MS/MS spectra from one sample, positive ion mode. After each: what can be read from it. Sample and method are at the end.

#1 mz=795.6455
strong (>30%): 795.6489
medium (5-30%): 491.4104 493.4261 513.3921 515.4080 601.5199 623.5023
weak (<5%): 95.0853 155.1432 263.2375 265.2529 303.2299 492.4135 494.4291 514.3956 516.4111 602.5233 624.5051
Main product ions: 493.4261 C31H57O4+, 491.4104 C31H55O4+. Ion formula probably C49H88NaO6+. Observed at 1566 s.

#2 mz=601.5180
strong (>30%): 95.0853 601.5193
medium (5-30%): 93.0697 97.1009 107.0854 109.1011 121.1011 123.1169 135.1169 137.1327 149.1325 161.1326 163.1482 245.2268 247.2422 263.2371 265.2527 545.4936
Fragments: 109.1011 C8H13+, 95.0853 C7H11+. Ion formula probably C39H69O4+. Observed at 1568 s.

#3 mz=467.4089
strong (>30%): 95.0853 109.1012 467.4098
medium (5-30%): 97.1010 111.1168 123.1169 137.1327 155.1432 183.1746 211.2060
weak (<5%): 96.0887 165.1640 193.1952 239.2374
Main product ions: 183.1746 C12H23O+, 109.1012 C8H13+, 95.0853 C7H11+. Ion formula probably C29H55O4+. Observed at 1594 s.

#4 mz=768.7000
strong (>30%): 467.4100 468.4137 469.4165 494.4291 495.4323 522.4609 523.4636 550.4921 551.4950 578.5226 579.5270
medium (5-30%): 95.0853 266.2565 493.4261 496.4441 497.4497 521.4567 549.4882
Small ions: 95.0853 C7H11+. No confident formula. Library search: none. Observed at 1596 s.

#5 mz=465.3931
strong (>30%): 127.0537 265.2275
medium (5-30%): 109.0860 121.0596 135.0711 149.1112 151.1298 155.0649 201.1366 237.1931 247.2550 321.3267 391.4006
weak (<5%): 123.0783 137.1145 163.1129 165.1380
Ion formula C29H53O4+; adduct and structure open. A better scan would help confirm this. Much of the strong signal is not assigned to this ion. Observed at 1563 s.

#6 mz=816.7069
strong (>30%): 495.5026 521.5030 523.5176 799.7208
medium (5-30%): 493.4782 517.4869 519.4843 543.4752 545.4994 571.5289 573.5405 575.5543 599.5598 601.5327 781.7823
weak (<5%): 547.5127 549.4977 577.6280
Ion formula probably C51H94NO6+. Observed at 1588 s.

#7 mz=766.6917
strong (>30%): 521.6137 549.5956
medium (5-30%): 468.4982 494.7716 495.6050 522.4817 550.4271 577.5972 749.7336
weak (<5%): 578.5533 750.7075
Main product ions: 578.5533 C37H72NO3+, 549.5956 C38H77O+. Ion formula probably C47H92NO6+. Observed at 1592 s.

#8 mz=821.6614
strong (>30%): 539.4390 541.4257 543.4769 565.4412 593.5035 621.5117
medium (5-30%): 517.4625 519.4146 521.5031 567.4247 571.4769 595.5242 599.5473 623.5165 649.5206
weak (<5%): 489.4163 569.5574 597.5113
Ion formula probably C51H90NaO6+. Observed at 1583 s.

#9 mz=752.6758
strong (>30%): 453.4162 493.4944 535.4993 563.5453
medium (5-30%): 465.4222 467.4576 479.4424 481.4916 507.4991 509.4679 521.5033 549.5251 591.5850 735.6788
Fragments: 591.5850 C43H75+, 549.5251 C36H69O3+. Ion formula probably C46H90NO6+. Observed at 1577 s.

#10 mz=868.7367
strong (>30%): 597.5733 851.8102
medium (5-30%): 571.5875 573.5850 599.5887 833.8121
Ion formula C55H98NO6+; adduct and structure open. A better scan would help confirm this. Much of the strong signal is not assigned to this ion. Observed at 1582 s.

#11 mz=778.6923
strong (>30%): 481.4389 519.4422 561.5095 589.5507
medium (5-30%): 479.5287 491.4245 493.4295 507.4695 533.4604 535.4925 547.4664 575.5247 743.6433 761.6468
Main product ions: 575.5247 C34H71O6+, 561.5095 C33H69O6+, 519.4422 C33H59O4+. Ion formula probably C48H92NO6+. Observed at 1577 s.

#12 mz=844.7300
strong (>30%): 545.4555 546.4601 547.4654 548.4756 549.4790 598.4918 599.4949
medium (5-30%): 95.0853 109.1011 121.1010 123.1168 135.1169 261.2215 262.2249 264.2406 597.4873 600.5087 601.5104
Ion formula C53H96NO6+; adduct and structure open. What was isolated is the M+2 isotope of that ion. Observed at 1580 s.

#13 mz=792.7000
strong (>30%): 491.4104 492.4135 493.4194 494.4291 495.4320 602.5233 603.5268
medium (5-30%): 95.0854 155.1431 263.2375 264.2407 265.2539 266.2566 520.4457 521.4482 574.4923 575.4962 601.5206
Small ions: 155.1431 C10H19O+, 95.0854 C7H11+. No confident formula. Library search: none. Observed at 1566 s.

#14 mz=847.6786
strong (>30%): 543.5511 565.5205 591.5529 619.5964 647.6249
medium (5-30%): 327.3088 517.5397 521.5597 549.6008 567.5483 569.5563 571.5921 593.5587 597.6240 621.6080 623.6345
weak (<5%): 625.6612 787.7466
Ion formula C53H92NaO6+; adduct and structure open. A better scan would help confirm this. Observed at 1592 s.

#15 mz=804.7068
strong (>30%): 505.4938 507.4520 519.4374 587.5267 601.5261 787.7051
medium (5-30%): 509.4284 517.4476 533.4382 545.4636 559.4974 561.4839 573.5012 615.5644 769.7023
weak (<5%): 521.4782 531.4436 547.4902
Fragments: 587.5267 C35H71O6+, 517.4476 C30H61O6+. Ion formula probably C50H94NO6+. Class: Glycerolipids. Observed at 1584 s.

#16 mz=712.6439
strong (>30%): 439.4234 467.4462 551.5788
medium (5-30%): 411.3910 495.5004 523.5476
Fragments: 551.5788 C37H75O2+, 467.4462 C30H59O3+. Ion formula probably C43H86NO6+. Observed at 1563 s.

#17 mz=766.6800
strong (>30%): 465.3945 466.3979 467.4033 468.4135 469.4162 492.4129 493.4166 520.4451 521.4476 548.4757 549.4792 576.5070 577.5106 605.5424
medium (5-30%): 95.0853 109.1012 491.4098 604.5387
Ion formula probably C47H90NO6+. What was isolated is the M+2 isotope of that ion. Observed at 1564 s.

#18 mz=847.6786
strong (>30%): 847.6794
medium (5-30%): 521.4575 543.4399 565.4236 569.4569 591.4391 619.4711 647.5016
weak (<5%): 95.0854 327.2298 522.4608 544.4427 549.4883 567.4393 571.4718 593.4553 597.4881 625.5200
Main product ions: 647.5016 C41H68NaO4+, 521.4575 C33H61O4+. Ion C53H92NaO6+, likely [M+Na]+ of C53H92O6; structure open. Class: Glycerolipids. Observed at 1592 s.

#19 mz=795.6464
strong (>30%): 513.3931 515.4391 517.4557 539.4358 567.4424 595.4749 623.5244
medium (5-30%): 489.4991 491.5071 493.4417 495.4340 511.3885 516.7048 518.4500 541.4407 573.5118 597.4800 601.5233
Ion formula C49H88NaO6+; adduct and structure open. A better scan would help confirm this. Observed at 1575 s.

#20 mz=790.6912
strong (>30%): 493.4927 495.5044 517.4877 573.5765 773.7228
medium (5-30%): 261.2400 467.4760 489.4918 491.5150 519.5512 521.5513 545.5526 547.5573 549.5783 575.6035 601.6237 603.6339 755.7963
Ion formula C49H92NO6+; adduct and structure open. A better scan would help confirm this. Observed at 1584 s.

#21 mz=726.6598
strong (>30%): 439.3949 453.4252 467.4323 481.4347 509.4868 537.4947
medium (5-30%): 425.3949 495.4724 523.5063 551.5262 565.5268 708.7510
Ion formula C44H88NO6+; adduct and structure open. A better scan would help confirm this. Observed at 1581 s.

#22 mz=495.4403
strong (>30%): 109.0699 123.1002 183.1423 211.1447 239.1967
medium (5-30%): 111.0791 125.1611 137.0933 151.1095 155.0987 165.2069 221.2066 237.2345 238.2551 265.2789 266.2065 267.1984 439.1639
Ion formula C31H59O4+; adduct and structure open. A better scan would help confirm this. Much of the strong signal is not assigned to this ion. Observed at 1594 s.

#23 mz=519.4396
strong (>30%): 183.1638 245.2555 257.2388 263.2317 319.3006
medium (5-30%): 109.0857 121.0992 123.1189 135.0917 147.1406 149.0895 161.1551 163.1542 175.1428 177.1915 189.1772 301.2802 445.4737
Ion formula probably C33H59O4+. Observed at 1573 s.

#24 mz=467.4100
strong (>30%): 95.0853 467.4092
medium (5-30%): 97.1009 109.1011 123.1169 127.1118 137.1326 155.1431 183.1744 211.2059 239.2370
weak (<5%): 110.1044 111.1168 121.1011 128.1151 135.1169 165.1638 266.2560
Peaks explained: 155.1431 C10H19O+, 137.1326 C10H17+, 127.1118 C8H15O+, 123.1169 C9H15+, 109.1011 C8H13+, 95.0853 C7H11+. Ion formula probably C29H55O4+. Observed at 1567 s.

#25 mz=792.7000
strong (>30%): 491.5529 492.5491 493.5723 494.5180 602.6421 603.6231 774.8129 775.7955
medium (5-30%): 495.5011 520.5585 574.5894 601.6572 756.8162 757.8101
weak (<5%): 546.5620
Ion formula probably C49H92NO6+. What was isolated is the M+2 isotope of that ion. Observed at 1566 s.

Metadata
Sample origin: Homo sapiens
Instrument: LTQ Velos ETD
Clinical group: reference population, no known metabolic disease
Method: LC-MS/MS lipidomics positive mode
Material: blood plasma
Dataset: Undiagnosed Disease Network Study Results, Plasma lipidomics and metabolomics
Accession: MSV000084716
